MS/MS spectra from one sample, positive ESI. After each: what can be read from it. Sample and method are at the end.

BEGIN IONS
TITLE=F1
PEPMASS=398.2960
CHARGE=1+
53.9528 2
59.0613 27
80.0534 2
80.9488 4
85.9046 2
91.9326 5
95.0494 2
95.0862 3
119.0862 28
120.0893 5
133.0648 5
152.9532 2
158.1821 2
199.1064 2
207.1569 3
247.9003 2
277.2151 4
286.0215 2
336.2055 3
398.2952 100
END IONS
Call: By mass alone: 119.0862 C9H11+, 95.0862 C7H11+, 59.0613 C2H7N2+. No confident formula. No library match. RT 3.0 min.

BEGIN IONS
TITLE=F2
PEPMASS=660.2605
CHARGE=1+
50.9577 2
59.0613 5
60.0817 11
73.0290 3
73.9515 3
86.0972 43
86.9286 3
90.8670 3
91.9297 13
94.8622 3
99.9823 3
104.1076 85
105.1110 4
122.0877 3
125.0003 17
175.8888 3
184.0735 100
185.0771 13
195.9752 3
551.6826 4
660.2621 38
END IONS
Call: By mass alone: 104.1076 C5H14NO+, 86.0972 C5H12N+, 60.0817 C3H10N+. Possible markers: 104.1076 (choline). No confident formula. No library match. RT 2.9 min.

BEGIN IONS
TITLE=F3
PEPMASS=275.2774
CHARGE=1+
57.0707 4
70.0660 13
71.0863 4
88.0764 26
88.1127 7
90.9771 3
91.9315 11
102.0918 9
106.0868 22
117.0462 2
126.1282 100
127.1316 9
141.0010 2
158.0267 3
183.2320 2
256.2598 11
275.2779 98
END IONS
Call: Likely Lauryldiethanolamine, CCCCCCCCCCCCN(CCO)CCO or a close isomer (C16H35NO2, [M+H]+). What was isolated is the M+1 isotope of that ion. RT 2.8 min.

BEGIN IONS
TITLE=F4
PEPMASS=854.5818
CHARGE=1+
71.0863 36 C5H11+
73.0656 4
85.1019 24 C6H13+
87.0448 32 C4H7O2+
89.0604 100 C4H9O2+
91.0549 4
93.0707 6 C7H9+
121.0654 17 C8H9O+
131.0705 10 C6H11O3+
133.0862 47 C6H13O3+
135.0811 5 C9H11O+
147.0806 9 C10H11O+
149.0965 3
163.1120 3
175.0971 7 C8H15O4+
177.1124 12 C8H17O4+
177.1268 3
221.1399 5 C10H21O5+
247.2057 21 C17H27O+
291.2316 21 C19H31O2+
837.5543 10 C43H81O15+
854.5863 39 C43H84NO15+ (precursor)
END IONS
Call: [M+NH4]+ of C43H80O15; a weak lead is CCCCCCCCCc1ccc(OCCOCCOCCOCCOCCOCCOCCOCCOCCOCCOCCOCCOCCOCCO)cc1 or something close to it. RT 3.1 min.
Structure candidates for C43H80O15 [M+NH4]+, most likely first: CCCCCCCCCc1ccc(OCCOCCOCCOCCOCCOCCOCCOCCOCCOCCOCCOCCOCCOCCO)cc1: 33% | CCC(C)CCC(CC)c1ccc(OCCOCCOCCOCCOCCOCCOCCOCCOCCOCCOCCOCCOCCOCCO)cc1: 6% | CCCCCCC(C)(C)c1ccc(OCCOCCOCCOCCOCCOCCOCCOCCOCCOCCOCCOCCOCCOCCO)cc1: 4% | not listed: 57%

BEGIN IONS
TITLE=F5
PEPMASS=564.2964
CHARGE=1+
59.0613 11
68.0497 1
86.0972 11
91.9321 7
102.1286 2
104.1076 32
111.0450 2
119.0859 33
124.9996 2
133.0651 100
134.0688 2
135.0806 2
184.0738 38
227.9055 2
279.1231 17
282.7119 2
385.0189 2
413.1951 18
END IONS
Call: By mass alone: 104.1076 C5H14NO+, 86.0972 C5H12N+, 59.0613 C2H7N2+. Possible markers: 104.1076 (choline). No confident formula. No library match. RT 2.9 min.

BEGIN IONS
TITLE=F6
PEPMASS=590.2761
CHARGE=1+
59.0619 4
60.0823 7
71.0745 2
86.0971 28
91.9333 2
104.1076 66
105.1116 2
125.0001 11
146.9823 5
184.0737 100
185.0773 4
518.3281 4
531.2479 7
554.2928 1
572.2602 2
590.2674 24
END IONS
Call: By mass alone: 104.1076 C5H14NO+, 86.0971 C5H12N+, 60.0823 C3H10N+. Possible markers: 104.1076 (choline). No confident formula. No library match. RT 3.1 min.

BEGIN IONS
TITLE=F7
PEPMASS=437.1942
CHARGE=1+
57.0707 9 C4H9+
59.0612 9
70.0656 2
71.0863 19 C5H11+
80.9485 3
85.1018 9 C6H13+
89.0604 14
91.9287 3
102.1282 4
116.1037 2
121.0651 9 C8H9O+
133.0863 4
175.9903 2
437.1938 100 C24H30NaO6+ (precursor)
END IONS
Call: Ion formula probably C24H30NaO6+. This scan alone may not settle the call. RT 3.0 min.

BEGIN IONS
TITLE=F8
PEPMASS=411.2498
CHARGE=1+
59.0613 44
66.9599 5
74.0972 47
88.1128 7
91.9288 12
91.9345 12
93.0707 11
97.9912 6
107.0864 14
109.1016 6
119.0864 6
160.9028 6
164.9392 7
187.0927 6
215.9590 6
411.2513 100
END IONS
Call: Composition C21H40KO5+; not identified further. This ion alone may not settle the call. RT 3.1 min.

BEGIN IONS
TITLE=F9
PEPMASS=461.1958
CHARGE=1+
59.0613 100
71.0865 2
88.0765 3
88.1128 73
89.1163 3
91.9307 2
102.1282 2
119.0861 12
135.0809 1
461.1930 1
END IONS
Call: By mass alone: 119.0861 C9H11+, 88.1128 C5H14N+, 59.0613 C2H7N2+. Formula candidates: C16H33N2O13+, score 0.14. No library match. RT 3.1 min.

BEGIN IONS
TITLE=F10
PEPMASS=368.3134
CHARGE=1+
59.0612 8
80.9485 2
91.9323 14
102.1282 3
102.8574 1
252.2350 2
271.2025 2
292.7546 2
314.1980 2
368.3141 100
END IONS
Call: Composition C20H43NNaO3+; not identified further. This ion alone may not settle the call. RT 2.9 min.

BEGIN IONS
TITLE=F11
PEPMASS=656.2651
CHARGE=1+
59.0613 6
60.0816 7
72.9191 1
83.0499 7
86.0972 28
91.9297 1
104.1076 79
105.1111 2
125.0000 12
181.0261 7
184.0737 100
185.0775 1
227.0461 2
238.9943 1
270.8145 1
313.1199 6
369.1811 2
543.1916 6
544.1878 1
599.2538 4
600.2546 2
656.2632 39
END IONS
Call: By mass alone: 104.1076 C5H14NO+, 86.0972 C5H12N+, 60.0816 C3H10N+, 59.0613 C2H7N2+. Possible markers: 104.1076 (choline). No confident formula. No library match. RT 3.0 min.

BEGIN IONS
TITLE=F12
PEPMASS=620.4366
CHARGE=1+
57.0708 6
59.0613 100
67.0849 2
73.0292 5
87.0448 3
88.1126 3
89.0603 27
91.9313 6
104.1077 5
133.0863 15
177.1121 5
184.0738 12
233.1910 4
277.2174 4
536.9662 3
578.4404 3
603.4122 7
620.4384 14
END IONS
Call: Composition C32H62NO10+; not identified further. Much of the strong signal is not assigned to this ion. RT 2.8 min.

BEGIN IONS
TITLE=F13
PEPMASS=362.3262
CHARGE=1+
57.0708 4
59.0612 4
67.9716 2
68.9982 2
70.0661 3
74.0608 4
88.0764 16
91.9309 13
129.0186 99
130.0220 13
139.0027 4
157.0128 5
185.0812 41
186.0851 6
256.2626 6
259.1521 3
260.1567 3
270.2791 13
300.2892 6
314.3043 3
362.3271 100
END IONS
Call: Composition C20H44NO4+; not identified further. RT 3.0 min.

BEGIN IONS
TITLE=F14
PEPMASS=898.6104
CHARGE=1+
71.0863 28 C5H11+
85.1020 22 C6H13+
87.0447 20 C4H7O2+
89.0604 100 C4H9O2+
91.0547 4
91.9320 4
121.0653 15 C8H9O+
131.0710 13 C6H11O3+
133.0862 48 C6H13O3+
135.0805 4
145.0995 3
147.0811 6 C10H11O+
175.0965 6 C8H15O4+
177.1115 12 C8H17O4+
247.2058 18 C17H27O+
291.2328 16 C19H31O2+
298.9794 4
493.3348 4
556.4396 3
745.3020 4
881.5820 14 C45H85O16+
898.6119 56 C45H88NO16+ (precursor)
END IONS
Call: [M+NH4]+ of C45H84O16; a weak lead is CCCCCCCCCc1ccc(OCCOCCOCCOCCOCCOCCOCCOCCOCCOCCOCCOCCOCCOCCOCCO)cc1 or something close to it. Class: Phenol ethers. RT 3.0 min.
Structure candidates for C45H84O16 [M+NH4]+, most likely first: CCCCCCCCCc1ccc(OCCOCCOCCOCCOCCOCCOCCOCCOCCOCCOCCOCCOCCOCCOCCO)cc1: 38% | CCCCCCCCCc1ccccc1OCCOCCOCCOCCOCCOCCOCCOCCOCCOCCOCCOCCOCCOCCOCCO: 6% | CCC(C)CCC(CC)c1ccc(OCCOCCOCCOCCOCCOCCOCCOCCOCCOCCOCCOCCOCCOCCOCCO)cc1: 4% | CCCCCCC(C)(C)c1ccc(OCCOCCOCCOCCOCCOCCOCCOCCOCCOCCOCCOCCOCCOCCOCCO)cc1: 4% | CCCCCC(C)(CC)c1ccc(OCCOCCOCCOCCOCCOCCOCCOCCOCCOCCOCCOCCOCCOCCOCCO)cc1: 3% | not listed: 45%

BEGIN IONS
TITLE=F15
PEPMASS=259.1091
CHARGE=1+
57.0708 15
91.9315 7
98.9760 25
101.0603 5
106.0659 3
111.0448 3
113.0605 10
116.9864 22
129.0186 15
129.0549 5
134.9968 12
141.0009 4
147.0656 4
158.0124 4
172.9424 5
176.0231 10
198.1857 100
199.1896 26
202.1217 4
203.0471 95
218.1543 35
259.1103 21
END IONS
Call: Ion formula probably C12H20O4P+. Much of the strong signal is not assigned to this ion. RT 3.0 min.

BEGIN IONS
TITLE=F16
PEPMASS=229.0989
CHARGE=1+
57.0709 22 C4H9+
67.0550 5 C5H7+
69.0707 3
78.9953 2
81.0707 5 C6H9+
83.0864 8 C6H11+
84.9604 2
91.0550 3
91.9297 6
91.9348 2
95.0498 26
95.0863 15 C7H11+
97.1019 2
106.0654 4
109.1017 12 C8H13+
149.0239 2
173.0365 100 C7H10O3P+
175.1479 9
185.1040 3
186.0587 4
193.1591 3
229.1002 10 C11H18O3P+ (precursor)
END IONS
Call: Likely formula C11H17O3P ([M+H]+, ion C11H18O3P+). Class: Benzene and substituted derivatives. RT 2.9 min.
Structure candidates for C11H17O3P [M+H]+, most likely first: (4-tert-butylphenoxy)-methylphosphinic acid, CC(C)(C)c1ccc(OP(C)(=O)O)cc1: 10% | [butoxy(methyl)phosphoryl]oxybenzene, CCCCOP(C)(=O)Oc1ccccc1: 5% | not listed: 85%

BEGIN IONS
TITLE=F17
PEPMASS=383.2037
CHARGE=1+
59.0499 4 C3H7O+
59.0612 28
69.0705 2 C5H9+
80.9485 4
81.0706 29 C6H9+
87.0446 5 C4H7O2+
91.9312 28
92.9048 3
95.0863 5 C7H11+
103.0761 42 C5H11O2+
109.1015 5 C8H13+
119.0860 4 C9H11+
121.1013 4 C9H13+
157.1010 3
163.1479 3
215.1065 3
294.2441 3
315.1264 3
327.1445 5 C14H24NaO7+
354.8114 3
367.8620 3
383.2047 100 C18H32NaO7+ (precursor)
END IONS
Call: Tentatively Tributyl citrate, CCCCOC(=O)CC(O)(CC(=O)OCCCC)C(=O)OCCCC (C18H32O7, [M+Na]+). The call may need more than this one scan. RT 2.9 min.
Structure candidates for C18H32O7 [M+Na]+, most likely first: Tributyl citrate, CCCCOC(=O)CC(O)(CC(=O)OCCCC)C(=O)OCCCC: 55% | not listed: 45%

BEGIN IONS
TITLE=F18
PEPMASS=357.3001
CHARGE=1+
55.0551 30 C4H7+
57.0708 46 C4H9+
59.0500 33 C3H7O+
67.0551 40 C5H7+
69.0707 71 C5H9+
71.0863 47 C5H11+
81.0707 67 C6H9+
83.0863 65 C6H11+
95.0862 63 C7H11+
97.1018 49 C7H13+
103.0759 99 C5H11O2+
104.0793 51
107.0860 28 C8H11+
109.1016 39 C8H13+
121.1015 43 C9H13+
135.1167 40 C10H15+
203.0473 100
247.2420 40 C18H31+
259.1094 69
265.2526 68 C18H33O+
339.2897 54 C21H39O3+
357.2985 47 C21H41O4+ (precursor)
END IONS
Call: Composition C21H41O4+; not identified further. Class: Glycerolipids. RT 3.0 min.

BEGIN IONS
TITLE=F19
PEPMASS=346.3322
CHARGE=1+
57.0708 3 C4H9+
70.0660 7 C4H8N+
71.0863 1
88.0764 15 C4H10NO+
102.0919 9 C5H12NO+
173.0367 2
229.0996 2
240.2690 1
284.2953 38 C18H38NO+
285.2982 4
328.3214 3 C20H42NO2+
346.3319 100 C20H44NO3+ (precursor)
END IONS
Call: [M+H]+ of C20H43NO3; a weak lead is 2-[2-(2-hydroxyethoxy)ethyl-tetradecylamino]ethanol, CCCCCCCCCCCCCCN(CCO)CCOCCO or something close to it. RT 3.0 min.
Structure candidates for C20H43NO3 [M+H]+, most likely first: 2-[2-(2-hydroxyethoxy)ethyl-tetradecylamino]ethanol, CCCCCCCCCCCCCCN(CCO)CCOCCO: 54% | not listed: 46%

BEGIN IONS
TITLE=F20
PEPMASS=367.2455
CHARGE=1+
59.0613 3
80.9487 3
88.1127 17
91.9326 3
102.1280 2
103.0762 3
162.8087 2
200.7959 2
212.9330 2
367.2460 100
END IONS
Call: Composition C19H36NaO5+; not identified further. This ion alone may not settle the call. RT 2.8 min.

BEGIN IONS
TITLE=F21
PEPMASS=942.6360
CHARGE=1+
71.0864 27 C5H11+
85.1019 11 C6H13+
87.0448 35 C4H7O2+
89.0605 100 C4H9O2+
91.0550 6 C7H7+
91.9327 20
121.0654 8 C8H9O+
131.0706 6 C6H11O3+
133.0865 47 C6H13O3+
147.0807 8 C10H11O+
149.0499 4
149.0965 6 C10H13O+
175.0966 6 C8H15O4+
204.9907 5
247.2069 10 C17H27O+
291.2326 11 C19H31O2+
356.6868 5
603.7870 5
688.1851 6
925.6072 19 C47H89O17+
942.6368 83 C47H92NO17+ (precursor)
END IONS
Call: [M+NH4]+ of C47H88O17; a weak lead is CCCCCCCCCc1ccc(OCCOCCOCCOCCOCCOCCOCCOCCOCCOCCOCCOCCOCCOCCOCCOCCO)cc1 or something close to it. RT 2.9 min.
Structure candidates for C47H88O17 [M+NH4]+, most likely first: CCCCCCCCCc1ccc(OCCOCCOCCOCCOCCOCCOCCOCCOCCOCCOCCOCCOCCOCCOCCOCCO)cc1: 37% | CCCCCCC(C)(C)c1ccc(OCCOCCOCCOCCOCCOCCOCCOCCOCCOCCOCCOCCOCCOCCOCCOCCO)cc1: 7% | CCCCCC(C)(CC)c1ccc(OCCOCCOCCOCCOCCOCCOCCOCCOCCOCCOCCOCCOCCOCCOCCOCCO)cc1: 6% | CCCC(C)(CC(C)C)c1ccc(OCCOCCOCCOCCOCCOCCOCCOCCOCCOCCOCCOCCOCCOCCOCCOCCO)cc1: 6% | not listed: 44%

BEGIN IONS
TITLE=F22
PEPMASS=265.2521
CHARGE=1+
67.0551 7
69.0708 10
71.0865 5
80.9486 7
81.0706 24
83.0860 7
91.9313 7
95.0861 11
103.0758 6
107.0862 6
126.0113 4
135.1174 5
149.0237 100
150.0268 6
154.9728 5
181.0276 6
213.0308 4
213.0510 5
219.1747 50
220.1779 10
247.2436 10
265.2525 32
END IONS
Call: By mass alone: 135.1174 C10H15+, 107.0862 C8H11+, 95.0861 C7H11+, 83.0860 C6H11+, 81.0706 C6H9+, 69.0708 C5H9+, 67.0551 C5H7+. No confident formula. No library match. RT 3.1 min.

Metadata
Organism: Homo sapiens
MS platform: Q-Exactive
Preparation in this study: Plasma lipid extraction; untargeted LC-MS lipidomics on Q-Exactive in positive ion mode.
Clinical group: early-stage lung cancer
Method: positive mode LC-MS, Q-Exactive
Material: plasma
Title: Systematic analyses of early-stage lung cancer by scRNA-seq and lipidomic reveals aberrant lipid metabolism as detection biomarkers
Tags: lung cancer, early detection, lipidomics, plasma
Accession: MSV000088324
